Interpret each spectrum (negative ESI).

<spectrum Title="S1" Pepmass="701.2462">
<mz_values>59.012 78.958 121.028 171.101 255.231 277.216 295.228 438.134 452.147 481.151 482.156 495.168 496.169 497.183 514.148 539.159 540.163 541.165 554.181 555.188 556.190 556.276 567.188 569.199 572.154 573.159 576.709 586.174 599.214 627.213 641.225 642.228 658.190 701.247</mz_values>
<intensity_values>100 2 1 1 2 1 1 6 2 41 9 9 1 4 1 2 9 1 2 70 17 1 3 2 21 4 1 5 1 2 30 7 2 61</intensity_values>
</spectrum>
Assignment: Mass differences fit C2H4O2 to 641.225, C6H10O4 to 555.188. No confident formula. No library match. CE 27.5.

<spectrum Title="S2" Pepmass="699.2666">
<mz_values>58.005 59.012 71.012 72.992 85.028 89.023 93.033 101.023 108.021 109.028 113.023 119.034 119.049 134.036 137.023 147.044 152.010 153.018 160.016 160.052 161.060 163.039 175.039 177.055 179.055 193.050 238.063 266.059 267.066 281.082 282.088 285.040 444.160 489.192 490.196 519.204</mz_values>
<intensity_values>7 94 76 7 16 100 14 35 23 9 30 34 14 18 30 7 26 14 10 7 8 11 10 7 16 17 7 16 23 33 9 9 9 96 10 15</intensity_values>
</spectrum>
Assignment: Mass differences fit C6H12O6 to 519.204. Fragments with one fitting formula: 108.021 C4H2N3O-. Formula candidates: C37H39N4O10- 0.23. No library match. CE 27.5.

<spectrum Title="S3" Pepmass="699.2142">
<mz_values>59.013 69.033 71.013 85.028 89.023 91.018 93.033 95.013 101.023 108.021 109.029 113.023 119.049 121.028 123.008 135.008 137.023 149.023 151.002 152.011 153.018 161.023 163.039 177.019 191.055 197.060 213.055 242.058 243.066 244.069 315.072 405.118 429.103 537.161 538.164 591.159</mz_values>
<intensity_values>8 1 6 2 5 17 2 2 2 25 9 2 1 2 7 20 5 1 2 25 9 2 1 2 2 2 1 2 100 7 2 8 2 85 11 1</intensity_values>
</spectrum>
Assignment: Mass differences fit C6H10O5 to 537.161. Fragments with one fitting formula: 108.021 C4H2N3O-. No confident formula. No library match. CE 27.5.

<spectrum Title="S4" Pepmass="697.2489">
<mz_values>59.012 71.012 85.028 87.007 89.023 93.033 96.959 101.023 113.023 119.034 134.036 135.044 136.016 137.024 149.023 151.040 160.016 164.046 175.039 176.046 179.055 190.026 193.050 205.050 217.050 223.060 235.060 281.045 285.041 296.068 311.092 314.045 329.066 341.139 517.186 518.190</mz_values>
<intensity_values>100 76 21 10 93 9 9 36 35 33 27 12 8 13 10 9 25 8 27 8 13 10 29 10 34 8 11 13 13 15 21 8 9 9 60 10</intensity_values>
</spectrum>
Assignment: Mass differences fit C6H12O6 to 517.186. No confident formula. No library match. CE 27.5.

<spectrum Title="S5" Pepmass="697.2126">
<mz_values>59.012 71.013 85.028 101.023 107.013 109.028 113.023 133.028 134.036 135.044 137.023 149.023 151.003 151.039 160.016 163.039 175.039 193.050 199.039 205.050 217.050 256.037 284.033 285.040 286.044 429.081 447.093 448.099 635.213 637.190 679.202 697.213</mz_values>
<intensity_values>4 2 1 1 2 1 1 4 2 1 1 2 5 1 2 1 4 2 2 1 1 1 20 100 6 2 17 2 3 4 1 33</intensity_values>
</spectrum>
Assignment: Tentative composition C35H37O15-. CE 27.5.
Fragment ions: m/z 284.033 C15H8O6-• | m/z 285.040 C15H9O6- | m/z 447.093 C21H19O11- | m/z 697.213 C35H37O15- precursor

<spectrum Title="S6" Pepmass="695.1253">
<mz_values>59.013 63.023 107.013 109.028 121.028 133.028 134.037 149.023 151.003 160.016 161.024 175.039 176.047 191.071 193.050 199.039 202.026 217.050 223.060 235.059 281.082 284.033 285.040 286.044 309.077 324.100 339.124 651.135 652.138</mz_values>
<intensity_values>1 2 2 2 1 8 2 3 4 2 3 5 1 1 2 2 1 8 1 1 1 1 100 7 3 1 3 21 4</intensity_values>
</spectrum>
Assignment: Ion C33H27O17-, likely [M-H]- of C33H28O17; structure open. CE 27.5.
Fragment ions: m/z 217.050 C12H9O4- | m/z 285.040 C15H9O6- | m/z 651.135 C32H27O15- (CO2 lost)

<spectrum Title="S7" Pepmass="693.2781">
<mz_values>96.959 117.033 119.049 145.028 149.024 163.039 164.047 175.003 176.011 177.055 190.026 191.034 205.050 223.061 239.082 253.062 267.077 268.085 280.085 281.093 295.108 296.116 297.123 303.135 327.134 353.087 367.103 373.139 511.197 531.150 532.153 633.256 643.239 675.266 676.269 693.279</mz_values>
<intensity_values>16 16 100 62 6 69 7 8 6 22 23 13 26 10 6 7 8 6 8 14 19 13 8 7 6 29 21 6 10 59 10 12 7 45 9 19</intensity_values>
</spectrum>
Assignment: Formula candidates: C35H41N4O11- 0.17. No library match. CE 27.5.

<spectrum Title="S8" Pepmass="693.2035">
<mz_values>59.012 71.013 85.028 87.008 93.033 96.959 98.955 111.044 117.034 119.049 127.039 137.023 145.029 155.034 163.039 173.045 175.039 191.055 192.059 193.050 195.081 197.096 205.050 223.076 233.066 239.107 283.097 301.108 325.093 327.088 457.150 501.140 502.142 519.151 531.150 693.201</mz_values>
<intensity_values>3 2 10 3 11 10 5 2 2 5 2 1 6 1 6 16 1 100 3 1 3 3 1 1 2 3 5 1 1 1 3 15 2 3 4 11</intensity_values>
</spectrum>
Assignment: Tentative composition C32H37O17-. CE 27.5.
Fragment ions: m/z 191.055 C7H11O6- | m/z 283.097 C17H15O4- | m/z 501.140 C25H25O11- | m/z 693.201 C32H37O17- precursor

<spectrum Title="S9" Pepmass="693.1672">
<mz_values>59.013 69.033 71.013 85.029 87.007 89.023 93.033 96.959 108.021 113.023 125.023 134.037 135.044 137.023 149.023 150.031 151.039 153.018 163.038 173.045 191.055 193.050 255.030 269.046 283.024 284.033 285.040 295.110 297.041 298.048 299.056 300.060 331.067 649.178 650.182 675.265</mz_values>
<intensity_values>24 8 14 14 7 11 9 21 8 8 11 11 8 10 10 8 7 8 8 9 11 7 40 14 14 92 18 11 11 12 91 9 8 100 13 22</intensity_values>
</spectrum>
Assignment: Ion C31H33O18-, likely [M-H]- of C31H34O18; structure open. Class: Flavonoids. CE 27.5.
Fragment ions: m/z 134.037 C8H6O2-• | m/z 193.050 C10H9O4- | m/z 269.046 C15H9O5- | m/z 284.033 C15H8O6-• | m/z 297.041 C16H9O6- | m/z 298.048 C16H10O6-• | m/z 299.056 C16H11O6- | m/z 331.067 C13H15O10- | m/z 649.178 C30H33O16- (CO2 lost)

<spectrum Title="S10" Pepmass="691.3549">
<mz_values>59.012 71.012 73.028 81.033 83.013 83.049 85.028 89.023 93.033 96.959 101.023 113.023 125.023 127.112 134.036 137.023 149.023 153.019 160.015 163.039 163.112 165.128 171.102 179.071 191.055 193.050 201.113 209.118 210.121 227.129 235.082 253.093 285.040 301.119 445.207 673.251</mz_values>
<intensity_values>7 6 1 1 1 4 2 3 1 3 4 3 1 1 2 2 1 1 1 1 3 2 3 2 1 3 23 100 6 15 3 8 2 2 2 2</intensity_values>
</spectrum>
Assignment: Tentative composition C33H55O15-. CE 27.5.
Fragment ions: m/z 201.113 C10H17O4- | m/z 209.118 C12H17O3- | m/z 227.129 C12H19O4- | m/z 253.093 C9H17O8-

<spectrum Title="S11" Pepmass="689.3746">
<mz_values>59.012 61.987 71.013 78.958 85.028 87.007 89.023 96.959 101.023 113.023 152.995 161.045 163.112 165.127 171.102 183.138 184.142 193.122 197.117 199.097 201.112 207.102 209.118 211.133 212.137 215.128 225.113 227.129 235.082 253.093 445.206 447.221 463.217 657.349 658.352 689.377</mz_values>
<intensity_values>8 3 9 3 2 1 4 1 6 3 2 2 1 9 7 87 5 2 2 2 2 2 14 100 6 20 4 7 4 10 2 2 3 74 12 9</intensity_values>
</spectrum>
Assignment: Ion C34H57O14-, likely [M-H]- of C34H58O14; structure open. CE 27.5.
Fragment ions: m/z 183.138 C11H19O2- | m/z 209.118 C12H17O3- | m/z 211.133 C12H19O3- | m/z 227.129 C12H19O4- | m/z 253.093 C9H17O8- | m/z 657.349 C33H53O13- (CH4O lost) | m/z 689.377 C34H57O14- precursor

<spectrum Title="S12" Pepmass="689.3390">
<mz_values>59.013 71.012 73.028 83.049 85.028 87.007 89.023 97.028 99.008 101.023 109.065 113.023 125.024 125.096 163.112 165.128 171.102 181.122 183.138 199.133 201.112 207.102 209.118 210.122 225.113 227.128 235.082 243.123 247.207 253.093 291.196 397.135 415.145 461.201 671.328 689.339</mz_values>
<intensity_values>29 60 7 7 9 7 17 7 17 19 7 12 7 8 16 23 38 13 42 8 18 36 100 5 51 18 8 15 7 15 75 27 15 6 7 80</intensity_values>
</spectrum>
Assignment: Tentative composition C33H53O15-. CE 27.5.
Fragment ions: m/z 125.024 C6H5O3- | m/z 163.112 C11H15O- | m/z 199.133 C11H19O3- | m/z 201.112 C10H17O4- | m/z 207.102 C12H15O3- | m/z 209.118 C12H17O3- | m/z 225.113 C12H17O4- | m/z 227.128 C12H19O4- | m/z 235.082 C9H15O7- | m/z 247.207 C17H27O- | m/z 253.093 C9H17O8- | m/z 291.196 C18H27O3- | m/z 397.135 C15H25O12- | m/z 415.145 C15H27O13- | m/z 671.328 C33H51O14- (H2O lost) | m/z 689.339 C33H53O15- precursor

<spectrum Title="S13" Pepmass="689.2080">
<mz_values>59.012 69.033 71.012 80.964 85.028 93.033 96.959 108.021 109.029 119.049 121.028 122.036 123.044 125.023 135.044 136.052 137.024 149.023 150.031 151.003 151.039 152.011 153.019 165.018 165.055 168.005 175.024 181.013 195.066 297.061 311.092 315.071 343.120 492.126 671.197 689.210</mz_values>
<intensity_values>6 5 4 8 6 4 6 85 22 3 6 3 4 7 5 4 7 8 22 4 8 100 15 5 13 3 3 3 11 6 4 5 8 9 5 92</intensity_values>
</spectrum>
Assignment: Fragments with one fitting formula: 150.031 C6H4N3O2-, 108.021 C4H2N3O-. No confident formula. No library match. CE 27.5.

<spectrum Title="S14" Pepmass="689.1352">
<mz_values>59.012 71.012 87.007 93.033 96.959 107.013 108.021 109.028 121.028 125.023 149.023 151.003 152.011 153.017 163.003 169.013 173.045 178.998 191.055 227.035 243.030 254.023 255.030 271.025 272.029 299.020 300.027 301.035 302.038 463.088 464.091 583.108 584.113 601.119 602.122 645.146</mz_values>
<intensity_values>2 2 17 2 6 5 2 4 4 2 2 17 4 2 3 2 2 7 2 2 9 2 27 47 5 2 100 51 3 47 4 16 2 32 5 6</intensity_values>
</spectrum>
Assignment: Ion C31H29O18-, likely [M-H]- of C31H30O18; structure open. CE 27.5.
Fragment ions: m/z 243.030 C13H7O5- | m/z 300.027 C15H8O7-• | m/z 463.088 C21H19O12- | m/z 583.108 C28H23O14- | m/z 601.119 C28H25O15- (C3H4O3 lost) | m/z 645.146 C30H29O16- (CO2 lost)

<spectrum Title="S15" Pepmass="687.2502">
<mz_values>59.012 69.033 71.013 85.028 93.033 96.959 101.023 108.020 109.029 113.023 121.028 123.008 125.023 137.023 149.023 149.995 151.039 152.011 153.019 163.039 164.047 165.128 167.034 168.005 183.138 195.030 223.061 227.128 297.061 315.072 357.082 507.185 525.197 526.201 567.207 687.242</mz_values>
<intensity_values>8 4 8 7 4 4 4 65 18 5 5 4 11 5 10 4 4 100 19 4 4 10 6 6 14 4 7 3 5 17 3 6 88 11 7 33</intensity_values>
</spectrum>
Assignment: Mass differences fit C6H10O5 to 525.197. Fragments with one fitting formula: 108.020 C4H2N3O-. No confident formula. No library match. CE 27.5.

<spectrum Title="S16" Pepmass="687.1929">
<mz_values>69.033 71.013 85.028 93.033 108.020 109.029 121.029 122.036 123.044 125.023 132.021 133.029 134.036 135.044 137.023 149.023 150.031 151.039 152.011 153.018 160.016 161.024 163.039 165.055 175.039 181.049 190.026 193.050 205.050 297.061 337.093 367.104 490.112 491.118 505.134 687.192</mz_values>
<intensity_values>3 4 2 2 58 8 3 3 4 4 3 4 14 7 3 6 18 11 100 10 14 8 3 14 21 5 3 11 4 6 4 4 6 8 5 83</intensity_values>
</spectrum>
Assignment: Fragments with one fitting formula: 150.031 C6H4N3O2-, 108.020 C4H2N3O-. No confident formula. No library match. CE 27.5.

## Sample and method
Source given for the study: Wisteria sinensis
MS platform: Q Exactive
Data set: Reference metabolome of Wisteria sinensis, several tissues, redundant spectra removed
